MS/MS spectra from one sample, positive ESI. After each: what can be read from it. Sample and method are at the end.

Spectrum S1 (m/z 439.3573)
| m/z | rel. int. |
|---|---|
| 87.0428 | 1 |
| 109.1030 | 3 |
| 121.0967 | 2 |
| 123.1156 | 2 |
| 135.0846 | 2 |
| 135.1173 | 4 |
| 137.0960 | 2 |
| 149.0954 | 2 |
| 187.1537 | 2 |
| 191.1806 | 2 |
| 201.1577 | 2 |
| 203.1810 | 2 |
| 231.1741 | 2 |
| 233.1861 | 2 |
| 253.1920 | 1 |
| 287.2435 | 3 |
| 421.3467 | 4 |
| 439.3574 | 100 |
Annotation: Losses from the precursor: H2O to 421.3467. Composition C30H47O2+; not identified further. RT 8.2 min.

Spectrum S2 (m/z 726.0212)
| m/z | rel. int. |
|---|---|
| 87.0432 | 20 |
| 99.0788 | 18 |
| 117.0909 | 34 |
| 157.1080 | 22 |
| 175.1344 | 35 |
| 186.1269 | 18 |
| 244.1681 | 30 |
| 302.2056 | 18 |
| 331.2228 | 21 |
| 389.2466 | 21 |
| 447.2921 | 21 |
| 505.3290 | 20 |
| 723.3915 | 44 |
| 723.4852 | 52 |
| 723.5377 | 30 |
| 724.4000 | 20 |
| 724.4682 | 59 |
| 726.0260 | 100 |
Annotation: By mass alone: 157.1080 C6H13N4O+, 87.0432 C4H7O2+. RT 8.2 min.

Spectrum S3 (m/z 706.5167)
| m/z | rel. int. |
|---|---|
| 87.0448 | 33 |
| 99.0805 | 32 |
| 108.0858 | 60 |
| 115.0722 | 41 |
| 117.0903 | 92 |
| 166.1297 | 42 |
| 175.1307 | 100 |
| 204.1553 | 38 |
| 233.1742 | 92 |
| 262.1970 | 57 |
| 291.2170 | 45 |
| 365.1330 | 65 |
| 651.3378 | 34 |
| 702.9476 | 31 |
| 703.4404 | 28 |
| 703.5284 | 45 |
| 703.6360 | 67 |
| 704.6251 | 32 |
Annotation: By mass alone: 87.0448 C4H7O2+. RT 8.2 min.

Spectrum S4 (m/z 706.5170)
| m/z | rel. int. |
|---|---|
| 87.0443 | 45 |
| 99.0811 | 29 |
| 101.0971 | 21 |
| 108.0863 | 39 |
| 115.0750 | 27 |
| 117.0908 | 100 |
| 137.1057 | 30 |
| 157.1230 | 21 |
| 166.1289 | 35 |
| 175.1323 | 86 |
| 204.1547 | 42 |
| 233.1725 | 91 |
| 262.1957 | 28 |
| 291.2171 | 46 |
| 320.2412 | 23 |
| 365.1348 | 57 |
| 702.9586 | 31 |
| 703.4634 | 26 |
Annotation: By mass alone: 157.1230 C9H17O2+, 99.0811 C6H11O+, 87.0443 C4H7O2+. RT 8.2 min.

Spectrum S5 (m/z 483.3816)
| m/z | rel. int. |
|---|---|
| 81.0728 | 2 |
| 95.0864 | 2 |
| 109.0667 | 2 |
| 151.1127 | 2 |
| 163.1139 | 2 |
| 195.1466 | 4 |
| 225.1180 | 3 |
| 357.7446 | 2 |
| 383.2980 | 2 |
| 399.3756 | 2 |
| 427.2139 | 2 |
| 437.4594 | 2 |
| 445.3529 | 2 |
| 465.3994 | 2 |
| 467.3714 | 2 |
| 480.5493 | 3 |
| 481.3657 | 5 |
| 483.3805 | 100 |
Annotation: Ion formula probably C32H51O3+. A better scan would help confirm this. RT 8.2 min.

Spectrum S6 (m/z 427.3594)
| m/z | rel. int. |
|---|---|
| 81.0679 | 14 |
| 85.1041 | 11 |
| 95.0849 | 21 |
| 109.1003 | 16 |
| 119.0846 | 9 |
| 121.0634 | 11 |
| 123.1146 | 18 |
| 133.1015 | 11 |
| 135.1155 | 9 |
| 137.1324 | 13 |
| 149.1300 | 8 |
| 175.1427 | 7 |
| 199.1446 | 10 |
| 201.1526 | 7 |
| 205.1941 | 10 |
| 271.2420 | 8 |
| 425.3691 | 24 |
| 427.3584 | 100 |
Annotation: Ion formula probably C29H47O2+. A better scan would help confirm this. RT 8.2 min.

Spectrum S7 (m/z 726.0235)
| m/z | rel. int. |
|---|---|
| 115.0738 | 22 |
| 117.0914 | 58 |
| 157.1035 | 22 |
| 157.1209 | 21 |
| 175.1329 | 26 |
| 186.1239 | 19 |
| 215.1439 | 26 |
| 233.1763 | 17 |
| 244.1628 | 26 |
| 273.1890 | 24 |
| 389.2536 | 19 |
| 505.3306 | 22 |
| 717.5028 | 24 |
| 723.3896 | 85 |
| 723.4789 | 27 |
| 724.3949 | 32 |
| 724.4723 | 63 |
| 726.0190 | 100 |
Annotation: By mass alone: 117.0914 C6H13O2+. RT 8.2 min.

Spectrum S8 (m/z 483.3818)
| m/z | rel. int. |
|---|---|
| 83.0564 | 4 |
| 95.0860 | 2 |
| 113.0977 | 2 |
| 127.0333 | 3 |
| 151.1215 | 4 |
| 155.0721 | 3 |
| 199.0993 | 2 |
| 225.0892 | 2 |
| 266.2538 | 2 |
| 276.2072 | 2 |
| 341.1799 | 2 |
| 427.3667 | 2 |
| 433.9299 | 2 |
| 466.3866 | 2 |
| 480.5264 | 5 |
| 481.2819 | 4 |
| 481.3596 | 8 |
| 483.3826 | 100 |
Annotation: Ion formula probably C32H51O3+. A better scan would help confirm this. RT 8.2 min.

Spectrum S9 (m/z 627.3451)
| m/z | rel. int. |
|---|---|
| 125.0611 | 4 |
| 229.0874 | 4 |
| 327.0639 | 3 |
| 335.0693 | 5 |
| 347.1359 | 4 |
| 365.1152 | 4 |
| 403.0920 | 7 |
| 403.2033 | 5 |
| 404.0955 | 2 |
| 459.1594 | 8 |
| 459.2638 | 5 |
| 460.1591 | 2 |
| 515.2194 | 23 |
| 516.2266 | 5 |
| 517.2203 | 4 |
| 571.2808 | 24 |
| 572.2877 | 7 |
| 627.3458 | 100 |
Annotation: Losses from the precursor: C4H8 to 571.2808. Ion C36H52O7P+, likely [M+H]+ of C36H51O7P; structure open. RT 8.3 min.

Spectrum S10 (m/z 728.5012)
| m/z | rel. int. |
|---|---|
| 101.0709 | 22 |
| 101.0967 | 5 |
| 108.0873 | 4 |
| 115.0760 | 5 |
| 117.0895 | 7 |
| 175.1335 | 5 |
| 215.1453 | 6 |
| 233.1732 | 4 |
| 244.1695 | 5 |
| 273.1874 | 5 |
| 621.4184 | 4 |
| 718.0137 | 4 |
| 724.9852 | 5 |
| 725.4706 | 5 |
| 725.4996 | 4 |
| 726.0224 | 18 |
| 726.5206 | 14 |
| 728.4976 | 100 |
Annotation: By mass alone: 115.0760 C6H11O2+, 101.0967 C6H13O+, 101.0709 C4H9N2O+. RT 8.3 min.

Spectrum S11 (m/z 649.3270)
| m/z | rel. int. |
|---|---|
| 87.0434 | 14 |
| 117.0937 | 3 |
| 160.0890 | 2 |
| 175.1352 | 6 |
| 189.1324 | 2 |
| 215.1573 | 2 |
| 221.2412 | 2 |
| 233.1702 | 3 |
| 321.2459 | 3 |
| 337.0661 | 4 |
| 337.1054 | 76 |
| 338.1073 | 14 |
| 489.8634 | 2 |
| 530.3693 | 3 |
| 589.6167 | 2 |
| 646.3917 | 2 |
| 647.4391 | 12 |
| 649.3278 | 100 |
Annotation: Ion formula probably C36H51NaO7P+. This ion alone may not settle the call. RT 8.3 min.

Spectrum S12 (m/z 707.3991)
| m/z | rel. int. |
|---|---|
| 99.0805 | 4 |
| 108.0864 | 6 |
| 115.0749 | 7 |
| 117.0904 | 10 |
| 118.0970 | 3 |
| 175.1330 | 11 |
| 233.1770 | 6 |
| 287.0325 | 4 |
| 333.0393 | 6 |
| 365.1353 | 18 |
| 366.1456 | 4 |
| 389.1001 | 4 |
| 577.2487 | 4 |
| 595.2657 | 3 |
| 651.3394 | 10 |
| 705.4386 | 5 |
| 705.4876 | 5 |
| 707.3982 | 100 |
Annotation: Losses from the precursor: C4H8 to 651.3394. By mass alone: 118.0970 C4H12N3O+. RT 8.3 min.

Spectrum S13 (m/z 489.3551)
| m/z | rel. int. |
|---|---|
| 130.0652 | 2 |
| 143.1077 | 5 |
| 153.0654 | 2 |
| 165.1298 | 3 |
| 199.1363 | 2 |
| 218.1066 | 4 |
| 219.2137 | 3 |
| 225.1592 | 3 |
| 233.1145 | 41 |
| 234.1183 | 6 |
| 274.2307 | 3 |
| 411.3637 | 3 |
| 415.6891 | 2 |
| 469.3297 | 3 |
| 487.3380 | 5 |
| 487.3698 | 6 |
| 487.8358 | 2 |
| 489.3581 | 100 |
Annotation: Ion formula probably C30H49O5+. A better scan would help confirm this. RT 8.3 min.

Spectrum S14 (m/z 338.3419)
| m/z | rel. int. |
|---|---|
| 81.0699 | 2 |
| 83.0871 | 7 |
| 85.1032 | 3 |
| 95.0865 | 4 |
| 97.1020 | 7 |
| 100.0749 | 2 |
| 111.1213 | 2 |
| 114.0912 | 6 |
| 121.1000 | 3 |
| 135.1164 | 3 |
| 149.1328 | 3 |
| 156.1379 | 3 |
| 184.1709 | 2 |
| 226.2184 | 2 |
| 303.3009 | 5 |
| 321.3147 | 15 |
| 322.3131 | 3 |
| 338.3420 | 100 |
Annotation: Losses from the precursor: NH3 to 321.3147. Tentatively the lipid FA 22:1 amide (C22H43NO, [M+H]+). RT 8.3 min.

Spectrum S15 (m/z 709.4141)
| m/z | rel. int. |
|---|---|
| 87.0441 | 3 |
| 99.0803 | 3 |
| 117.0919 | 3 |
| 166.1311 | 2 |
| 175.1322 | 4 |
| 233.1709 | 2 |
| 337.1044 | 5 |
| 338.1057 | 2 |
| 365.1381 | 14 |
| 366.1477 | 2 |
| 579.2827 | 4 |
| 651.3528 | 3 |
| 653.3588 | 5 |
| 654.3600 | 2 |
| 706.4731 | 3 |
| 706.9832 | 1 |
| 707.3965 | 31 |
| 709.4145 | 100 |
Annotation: By mass alone: 117.0919 C6H13O2+, 87.0441 C4H7O2+. RT 8.3 min.

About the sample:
Species: Homo sapiens
Acquired on: maXis
This injection: material: feces
Data set: Danone fermentation study
Keywords: fecal, fermentation, fermented foods
